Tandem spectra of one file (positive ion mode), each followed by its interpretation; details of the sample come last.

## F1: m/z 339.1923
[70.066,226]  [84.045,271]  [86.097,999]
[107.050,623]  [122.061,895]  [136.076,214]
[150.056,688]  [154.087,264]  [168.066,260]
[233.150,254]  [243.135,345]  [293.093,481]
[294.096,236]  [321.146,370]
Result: Tentative composition C17H27N2O5+. This spectrum alone may not be enough to confirm it. Eluted at 5.7 min.
Peak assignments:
243.135: C11H19N2O4+
233.150: C10H21N2O4+
168.066: C8H10NO3+
154.087: C8H12NO2+
150.056: C8H8NO2+
136.076: C8H10NO+
122.061: C7H8NO+
107.050: C7H7O+
86.097: C5H12N+
84.045: C4H6NO+
70.066: C4H8N+

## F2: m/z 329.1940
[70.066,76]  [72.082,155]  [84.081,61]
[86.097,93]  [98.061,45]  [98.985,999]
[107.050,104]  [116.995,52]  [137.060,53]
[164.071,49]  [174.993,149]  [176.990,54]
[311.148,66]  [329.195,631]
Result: Low-mass fragments fit 107.050 C7H7O+, 86.097 C5H12N+, 84.081 C5H10N+, 72.082 C4H10N+, 70.066 C4H8N+. Eluted at 5.7 min.

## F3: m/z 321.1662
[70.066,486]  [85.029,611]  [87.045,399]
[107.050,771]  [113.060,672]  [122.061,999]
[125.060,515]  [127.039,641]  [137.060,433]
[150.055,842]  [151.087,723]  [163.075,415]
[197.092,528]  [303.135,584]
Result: Low-mass fragments fit 127.039 C6H7O3+, 125.060 C7H9O2+, 113.060 C6H9O2+, 107.050 C7H7O+, 87.045 C4H7O2+, 85.029 C4H5O2+, 70.066 C4H8N+. Commonly read as 70.066 (proline immonium), though other structures fit. Eluted at 5.7 min.

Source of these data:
Organism or sample type: Cyrtopodium glutiniferum
MS platform: Q Exactive Plus
Study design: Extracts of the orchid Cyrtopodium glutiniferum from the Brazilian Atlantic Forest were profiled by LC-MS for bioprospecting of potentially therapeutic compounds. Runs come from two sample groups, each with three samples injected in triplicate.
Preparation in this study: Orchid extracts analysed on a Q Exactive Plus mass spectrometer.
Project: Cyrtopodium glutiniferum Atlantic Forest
